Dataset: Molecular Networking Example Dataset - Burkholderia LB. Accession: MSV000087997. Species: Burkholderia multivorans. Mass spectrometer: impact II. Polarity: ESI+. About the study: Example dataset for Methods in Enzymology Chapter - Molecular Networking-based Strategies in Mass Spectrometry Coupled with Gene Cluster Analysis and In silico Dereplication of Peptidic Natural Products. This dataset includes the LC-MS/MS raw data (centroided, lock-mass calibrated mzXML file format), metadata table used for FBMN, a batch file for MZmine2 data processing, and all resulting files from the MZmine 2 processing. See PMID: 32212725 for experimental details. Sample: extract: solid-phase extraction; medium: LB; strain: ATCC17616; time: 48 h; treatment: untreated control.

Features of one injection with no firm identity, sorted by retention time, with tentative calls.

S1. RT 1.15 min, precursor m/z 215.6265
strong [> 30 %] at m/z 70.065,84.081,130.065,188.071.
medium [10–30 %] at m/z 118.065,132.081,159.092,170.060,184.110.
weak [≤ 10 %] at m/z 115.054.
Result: Unknown.

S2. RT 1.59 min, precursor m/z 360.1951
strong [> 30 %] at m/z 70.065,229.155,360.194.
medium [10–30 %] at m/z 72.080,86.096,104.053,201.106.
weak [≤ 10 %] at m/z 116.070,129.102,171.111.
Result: Likely formula C16H29N3O4S ([M+H]+, ion C16H30N3O4S+). (p = 0.88).
Ranked candidates for C16H29N3O4S [M+H]+: 0.20 Met-Pro-Leu, CSCCC(N)C(=O)N1CCCC1C(=O)NC(CC(C)C)C(=O)O; 0.17 Met-Pro-Ile, CCC(C)C(NC(=O)C1CCCN1C(=O)C(N)CCSC)C(=O)O; 0.63 none of these
Annotated peaks: 70.065 C4H8N+; 72.080 C4H10N+; 86.096 C5H12N+; 104.053 C4H10NS+; 116.070 C5H10NO2+; 129.102 C6H13N2O+; 171.111 C8H15N2O2+; 201.106 C9H17N2OS+; 229.155 C11H21N2O3+; 360.194 C16H30N3O4S+ (precursor)

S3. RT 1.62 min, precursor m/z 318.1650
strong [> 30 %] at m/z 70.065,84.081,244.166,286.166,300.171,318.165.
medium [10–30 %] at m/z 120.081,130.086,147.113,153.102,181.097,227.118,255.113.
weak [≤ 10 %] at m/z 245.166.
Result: Losses from the precursor: C2H2O3 to 244.166. By mass alone: 120.081 C8H10N+, 84.081 C5H10N+, 70.065 C4H8N+. Possible markers: 120.081 (phenylalanine immonium), 84.081 (lysine or pipecolate immonium), 70.065 (proline immonium).

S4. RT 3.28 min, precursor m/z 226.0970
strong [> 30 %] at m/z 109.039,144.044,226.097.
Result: Likely formula C13H11N3O ([M+H]+, ion C13H12N3O+). (p = 0.86).
Annotated peaks: 109.039 C5H5N2O+; 144.044 C9H6NO+ (loss of C4H6N2); 226.097 C13H12N3O+ (precursor)

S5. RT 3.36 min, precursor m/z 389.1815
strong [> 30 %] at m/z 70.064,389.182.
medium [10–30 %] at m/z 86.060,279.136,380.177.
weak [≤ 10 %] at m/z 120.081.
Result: By mass alone: 120.081 C8H10N+, 86.060 C4H8NO+, 70.064 C4H8N+. Possible markers: 120.081 (phenylalanine immonium), 70.064 (proline immonium).

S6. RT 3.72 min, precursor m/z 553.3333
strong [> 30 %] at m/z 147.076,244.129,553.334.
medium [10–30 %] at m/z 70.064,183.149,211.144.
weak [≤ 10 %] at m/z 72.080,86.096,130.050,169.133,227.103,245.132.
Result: [M+H]+ of C26H44N6O7; a weak lead is CC(C)CC(N)C(=O)N1CCCC1C(=O)NC(C(=O)N1CCCC1C(=O)NC(CCC(N)=O)C(=O)O)C(C)C or something close to it. (p = 0.54).
Ranked candidates for C26H44N6O7 [M+H]+: 0.54 CC(C)CC(N)C(=O)N1CCCC1C(=O)NC(C(=O)N1CCCC1C(=O)NC(CCC(N)=O)C(=O)O)C(C)C; 0.46 none of these
Annotated peaks: 70.064 C4H8N+; 72.080 C4H10N+; 86.096 C5H12N+; 130.050 C5H8NO3+; 147.076 C5H11N2O3+; 169.133 C9H17N2O+; 211.144 C11H19N2O2+; 244.129 C10H18N3O4+; 553.334 C26H45N6O7+ (precursor)

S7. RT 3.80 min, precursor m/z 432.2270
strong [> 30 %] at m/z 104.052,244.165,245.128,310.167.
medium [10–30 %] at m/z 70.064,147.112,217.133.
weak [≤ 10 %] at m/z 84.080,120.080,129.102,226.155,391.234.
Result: By mass alone: 120.080 C8H10N+, 84.080 C5H10N+, 70.064 C4H8N+. Possible markers: 70.064 (proline immonium).

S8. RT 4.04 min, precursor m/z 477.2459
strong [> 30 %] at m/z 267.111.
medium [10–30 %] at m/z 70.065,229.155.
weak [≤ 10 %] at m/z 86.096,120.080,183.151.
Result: Likely formula C22H38N4O5 ([M+K]+, ion C22H38KN4O5+). Another ion of the same compound would help confirm this. (p = 0.89).
Annotated peaks: 70.065 C4H8N+; 86.096 C5H12N+; 120.080 C8H10N+; 229.155 C11H21N2O3+; 267.111 C11H20KN2O3+

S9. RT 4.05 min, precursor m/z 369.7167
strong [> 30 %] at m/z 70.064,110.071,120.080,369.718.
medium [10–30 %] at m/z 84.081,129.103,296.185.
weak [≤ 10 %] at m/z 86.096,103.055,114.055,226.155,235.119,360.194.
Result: By mass alone: 120.080 C8H10N+, 114.055 C5H8NO2+, 103.055 C8H7+, 86.096 C5H12N+, 84.081 C5H10N+, 70.064 C4H8N+. Possible markers: 120.080 (phenylalanine immonium), 70.064 (proline immonium).

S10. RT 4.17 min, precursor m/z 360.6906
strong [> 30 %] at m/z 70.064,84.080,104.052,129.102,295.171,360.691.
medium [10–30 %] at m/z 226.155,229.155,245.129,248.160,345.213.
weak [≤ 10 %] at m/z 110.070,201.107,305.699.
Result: By mass alone: 84.080 C5H10N+, 70.064 C4H8N+. Possible markers: 84.080 (lysine or pipecolate immonium), 70.064 (proline immonium).

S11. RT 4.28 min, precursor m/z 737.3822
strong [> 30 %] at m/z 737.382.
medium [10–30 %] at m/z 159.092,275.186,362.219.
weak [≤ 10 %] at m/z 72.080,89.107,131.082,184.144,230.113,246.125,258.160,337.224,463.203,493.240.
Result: By mass alone: 89.107 C4H13N2+, 72.080 C4H10N+.

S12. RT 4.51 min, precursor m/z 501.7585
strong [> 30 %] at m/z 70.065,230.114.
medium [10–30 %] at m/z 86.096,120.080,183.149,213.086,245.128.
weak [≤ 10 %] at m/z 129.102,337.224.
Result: By mass alone: 120.080 C8H10N+, 86.096 C5H12N+, 70.065 C4H8N+. Possible markers: 120.080 (phenylalanine immonium), 86.096 (leucine or isoleucine immonium), 70.065 (proline immonium).

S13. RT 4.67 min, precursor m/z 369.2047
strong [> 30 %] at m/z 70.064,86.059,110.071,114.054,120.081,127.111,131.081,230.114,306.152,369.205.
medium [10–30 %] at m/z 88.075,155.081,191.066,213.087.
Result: By mass alone: 120.081 C8H10N+, 88.075 C4H10NO+, 86.059 C4H8NO+, 70.064 C4H8N+. Possible markers: 120.081 (phenylalanine immonium), 70.064 (proline immonium).

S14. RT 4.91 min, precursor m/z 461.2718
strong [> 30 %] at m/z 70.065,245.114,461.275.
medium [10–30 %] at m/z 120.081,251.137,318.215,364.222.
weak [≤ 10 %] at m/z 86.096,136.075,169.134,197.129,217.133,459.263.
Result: Best ion formula, uncertain: C22H38N4NaO5+. (p = 0.51).
Annotated peaks: 70.065 C4H8N+; 86.096 C5H12N+; 120.081 C8H10N+; 136.075 C8H10NO+; 169.134 C9H17N2O+; 217.133 C13H17N2O+; 461.275 C22H38N4NaO5+ (precursor)

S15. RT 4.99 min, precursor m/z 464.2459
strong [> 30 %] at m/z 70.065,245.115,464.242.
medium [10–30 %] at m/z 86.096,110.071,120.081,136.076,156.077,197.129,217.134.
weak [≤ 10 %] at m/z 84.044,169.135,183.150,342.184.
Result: By mass alone: 136.076 C8H10NO+, 120.081 C8H10N+, 86.096 C5H12N+, 84.044 C4H6NO+, 70.065 C4H8N+. Possible markers: 136.076 (tyrosine immonium), 120.081 (phenylalanine immonium), 70.065 (proline immonium).

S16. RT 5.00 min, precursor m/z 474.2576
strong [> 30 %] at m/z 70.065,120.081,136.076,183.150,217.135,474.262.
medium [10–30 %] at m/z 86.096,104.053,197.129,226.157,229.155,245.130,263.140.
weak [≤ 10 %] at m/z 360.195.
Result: By mass alone: 120.081 C8H10N+, 86.096 C5H12N+, 70.065 C4H8N+. Possible markers: 120.081 (phenylalanine immonium), 86.096 (leucine or isoleucine immonium), 70.065 (proline immonium).

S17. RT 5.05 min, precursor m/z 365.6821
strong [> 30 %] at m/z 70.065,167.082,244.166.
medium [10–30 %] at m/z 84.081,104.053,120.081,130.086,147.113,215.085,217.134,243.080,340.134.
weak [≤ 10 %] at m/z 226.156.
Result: By mass alone: 120.081 C8H10N+, 84.081 C5H10N+, 70.065 C4H8N+. Possible markers: 120.081 (phenylalanine immonium), 84.081 (lysine or pipecolate immonium), 70.065 (proline immonium).

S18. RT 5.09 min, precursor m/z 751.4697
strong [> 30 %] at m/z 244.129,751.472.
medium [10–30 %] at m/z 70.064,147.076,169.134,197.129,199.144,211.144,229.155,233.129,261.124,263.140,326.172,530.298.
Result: Likely formula C36H62N8O9 ([M+H]+, ion C36H63N8O9+). Class: Carboxylic acids and derivatives. This scan alone may not settle the call. (p = 0.82).
Annotated peaks: 70.064 C4H8N+; 147.076 C5H11N2O3+; 169.134 C9H17N2O+; 197.129 C10H17N2O2+; 199.144 C10H19N2O2+; 211.144 C11H19N2O2+; 229.155 C11H21N2O3+; 233.129 C13H17N2O2+; 263.140 C14H19N2O3+; 530.298 C27H40N5O6+; 751.472 C36H63N8O9+ (precursor)

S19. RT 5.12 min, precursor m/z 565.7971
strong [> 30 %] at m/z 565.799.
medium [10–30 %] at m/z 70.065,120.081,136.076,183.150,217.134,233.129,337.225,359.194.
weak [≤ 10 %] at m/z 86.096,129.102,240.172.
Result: By mass alone: 120.081 C8H10N+, 86.096 C5H12N+, 70.065 C4H8N+. Possible markers: 120.081 (phenylalanine immonium), 86.096 (leucine or isoleucine immonium), 70.065 (proline immonium).

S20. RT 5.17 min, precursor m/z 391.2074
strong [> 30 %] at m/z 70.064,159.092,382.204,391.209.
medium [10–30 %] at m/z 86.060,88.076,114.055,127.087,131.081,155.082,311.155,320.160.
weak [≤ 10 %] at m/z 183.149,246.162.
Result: By mass alone: 114.055 C5H8NO2+, 88.076 C4H10NO+, 86.060 C4H8NO+, 70.064 C4H8N+. Possible markers: 70.064 (proline immonium).

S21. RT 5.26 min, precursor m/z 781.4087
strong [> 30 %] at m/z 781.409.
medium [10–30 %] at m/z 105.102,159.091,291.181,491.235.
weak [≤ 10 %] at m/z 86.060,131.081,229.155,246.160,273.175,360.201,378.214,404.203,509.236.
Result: By mass alone: 105.102 C4H13N2O+, 86.060 C4H8NO+.

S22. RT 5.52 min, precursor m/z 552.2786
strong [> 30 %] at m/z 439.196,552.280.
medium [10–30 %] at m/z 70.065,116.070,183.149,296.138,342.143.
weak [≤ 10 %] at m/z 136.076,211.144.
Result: [M+Na]+ of C27H39N5O6; a weak lead is CCC(C)C(NC(=O)C1CCCN1C(=O)C(Cc1ccccc1)NC(=O)C1CCCN1C(=O)CN)C(=O)O or something close to it. (p = 0.50).
Ranked candidates for C27H39N5O6 [M+Na]+: 0.06 CC(C)CC(NC(=O)C1CCCN1C(=O)C(Cc1ccccc1)NC(=O)C1CCCN1C(=O)CN)C(=O)O; 0.06 CCC(C)C(NC(=O)C1CCCN1C(=O)C(Cc1ccccc1)NC(=O)C1CCCN1C(=O)CN)C(=O)O; 0.05 CCC(C)C(NC(=O)C1CCCN1C(=O)C(Cc1ccccc1)NC(=O)CNC(=O)C1CCCN1)C(=O)O (in silico); 0.83 none of these
Annotated peaks: 70.065 C4H8N+; 116.070 C5H10NO2+; 136.076 C8H10NO+; 552.280 C27H39N5NaO6+ (precursor)

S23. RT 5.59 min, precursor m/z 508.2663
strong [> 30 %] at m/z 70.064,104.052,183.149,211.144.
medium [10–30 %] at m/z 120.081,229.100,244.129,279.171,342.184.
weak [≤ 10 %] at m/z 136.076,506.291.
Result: By mass alone: 120.081 C8H10N+, 70.064 C4H8N+. Possible markers: 120.081 (phenylalanine immonium), 70.064 (proline immonium).

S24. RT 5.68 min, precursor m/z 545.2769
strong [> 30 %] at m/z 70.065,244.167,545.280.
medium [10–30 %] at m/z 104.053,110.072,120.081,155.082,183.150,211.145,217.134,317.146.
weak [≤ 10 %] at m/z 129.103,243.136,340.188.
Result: By mass alone: 129.103 C6H13N2O+, 120.081 C8H10N+, 70.065 C4H8N+. Possible markers: 120.081 (phenylalanine immonium), 70.065 (proline immonium).

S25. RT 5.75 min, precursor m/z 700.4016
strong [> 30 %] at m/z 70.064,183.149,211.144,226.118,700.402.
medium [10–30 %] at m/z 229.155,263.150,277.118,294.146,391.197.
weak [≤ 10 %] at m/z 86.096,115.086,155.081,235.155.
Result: Likely formula C35H53N7O8 ([M+H]+, ion C35H54N7O8+). (p = 0.86).
Annotated peaks: 70.064 C4H8N+; 86.096 C5H12N+; 115.086 C5H11N2O+; 155.081 C7H11N2O2+; 211.144 C11H19N2O2+; 226.118 C10H16N3O3+; 229.155 C11H21N2O3+; 391.197 C19H27N4O5+; 700.402 C35H54N7O8+ (precursor)

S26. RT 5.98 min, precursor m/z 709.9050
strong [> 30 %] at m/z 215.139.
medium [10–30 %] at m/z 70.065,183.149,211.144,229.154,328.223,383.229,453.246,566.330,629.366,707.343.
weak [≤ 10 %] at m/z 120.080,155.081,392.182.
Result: By mass alone: 70.065 C4H8N+. Possible markers: 70.065 (proline immonium).

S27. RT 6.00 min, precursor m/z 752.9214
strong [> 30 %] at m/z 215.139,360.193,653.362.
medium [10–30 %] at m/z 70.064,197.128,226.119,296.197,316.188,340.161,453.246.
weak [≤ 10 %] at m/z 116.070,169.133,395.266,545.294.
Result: By mass alone: 116.070 C5H10NO2+, 70.064 C4H8N+. Possible markers: 70.064 (proline immonium).

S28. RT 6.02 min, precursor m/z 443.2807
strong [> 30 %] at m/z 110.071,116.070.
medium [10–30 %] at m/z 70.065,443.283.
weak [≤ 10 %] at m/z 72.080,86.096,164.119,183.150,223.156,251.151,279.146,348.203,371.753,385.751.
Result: By mass alone: 116.070 C5H10NO2+, 86.096 C5H12N+, 72.080 C4H10N+, 70.065 C4H8N+. Possible markers: 70.065 (proline immonium).

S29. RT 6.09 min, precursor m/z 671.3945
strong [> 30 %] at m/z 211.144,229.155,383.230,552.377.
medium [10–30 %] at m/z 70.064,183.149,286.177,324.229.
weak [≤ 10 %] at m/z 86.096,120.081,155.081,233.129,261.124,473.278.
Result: By mass alone: 120.081 C8H10N+, 86.096 C5H12N+, 70.064 C4H8N+.
